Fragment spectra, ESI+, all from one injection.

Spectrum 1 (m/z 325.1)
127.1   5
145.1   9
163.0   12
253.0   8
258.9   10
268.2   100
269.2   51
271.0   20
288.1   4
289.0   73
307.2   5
Tentative composition C12H21O10+. The call may need more than this one scan. Eluted at 377 s. Collision energy 35.

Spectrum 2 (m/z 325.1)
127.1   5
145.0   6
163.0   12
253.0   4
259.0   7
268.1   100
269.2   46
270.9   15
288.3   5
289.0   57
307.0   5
Tentative composition C12H21O10+. The call may need more than this one scan. The spectrum may be mixed. Eluted at 379 s. Collision energy 35.

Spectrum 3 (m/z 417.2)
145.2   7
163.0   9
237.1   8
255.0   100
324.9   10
Tentative composition C19H31O6P2+. The call may need more than this one scan. Eluted at 381 s. Collision energy 35.

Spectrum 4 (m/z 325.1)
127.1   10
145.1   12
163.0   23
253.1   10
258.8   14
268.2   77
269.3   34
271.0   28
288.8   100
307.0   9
Tentative composition C12H21O10+. The call may need more than this one scan. Eluted at 395 s. Collision energy 35.

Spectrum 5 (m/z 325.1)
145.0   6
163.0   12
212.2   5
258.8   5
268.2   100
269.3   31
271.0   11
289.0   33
Tentative composition C12H21O10+. The call may need more than this one scan. Eluted at 402 s. Collision energy 35.

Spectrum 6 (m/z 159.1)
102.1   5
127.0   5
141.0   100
Tentative composition C7H15N2O2+. The call may need more than this one scan. Eluted at 435 s. Collision energy 35.

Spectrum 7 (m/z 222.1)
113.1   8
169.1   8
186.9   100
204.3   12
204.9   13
Tentative composition C7H12NO7+. The call may need more than this one scan. Eluted at 494 s. Collision energy 35.

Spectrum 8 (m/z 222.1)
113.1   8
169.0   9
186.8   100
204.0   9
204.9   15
Tentative composition C7H12NO7+. The call may need more than this one scan. Eluted at 497 s. Collision energy 35.

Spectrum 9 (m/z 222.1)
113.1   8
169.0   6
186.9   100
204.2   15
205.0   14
Tentative composition C7H12NO7+. The call may need more than this one scan. Eluted at 509 s. Collision energy 35.

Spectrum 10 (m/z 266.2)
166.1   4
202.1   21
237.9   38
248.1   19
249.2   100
Tentative composition C13H32NO4+. The call may need more than this one scan. Eluted at 542 s. Collision energy 35.

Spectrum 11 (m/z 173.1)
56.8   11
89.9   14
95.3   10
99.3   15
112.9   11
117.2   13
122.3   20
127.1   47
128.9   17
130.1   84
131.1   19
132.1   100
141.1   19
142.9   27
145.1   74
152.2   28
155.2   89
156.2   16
Tentative composition C8H17N2O2+. The call may need more than this one scan. The spectrum may be mixed. Eluted at 720 s. Collision energy 35.

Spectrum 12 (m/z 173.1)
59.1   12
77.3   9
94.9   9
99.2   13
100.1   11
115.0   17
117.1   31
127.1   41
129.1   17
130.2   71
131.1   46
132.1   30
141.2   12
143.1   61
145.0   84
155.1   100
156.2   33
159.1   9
Tentative composition C8H17N2O2+. The call may need more than this one scan. The spectrum may be mixed. Eluted at 724 s. Collision energy 35.

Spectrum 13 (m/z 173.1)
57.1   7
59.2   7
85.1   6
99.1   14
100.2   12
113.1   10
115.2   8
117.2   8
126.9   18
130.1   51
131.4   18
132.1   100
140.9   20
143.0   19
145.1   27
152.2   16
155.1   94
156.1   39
Tentative composition C8H17N2O2+. The call may need more than this one scan. The spectrum may be mixed. Eluted at 746 s. Collision energy 35.

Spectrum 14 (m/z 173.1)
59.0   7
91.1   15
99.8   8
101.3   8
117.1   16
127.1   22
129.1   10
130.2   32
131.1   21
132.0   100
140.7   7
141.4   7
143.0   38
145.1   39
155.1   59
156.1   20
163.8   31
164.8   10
Tentative composition C8H17N2O2+. The call may need more than this one scan. The spectrum may be mixed. Eluted at 748 s. Collision energy 35.

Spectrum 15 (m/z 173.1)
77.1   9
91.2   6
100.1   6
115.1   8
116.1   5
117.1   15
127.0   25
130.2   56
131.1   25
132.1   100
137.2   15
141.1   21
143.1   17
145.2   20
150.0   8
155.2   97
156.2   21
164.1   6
Tentative composition C8H17N2O2+. The call may need more than this one scan. The spectrum may be mixed. Eluted at 749 s. Collision energy 35.

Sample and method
Title: Comparison of leaf metabolites among spinach varieties 2
Accession: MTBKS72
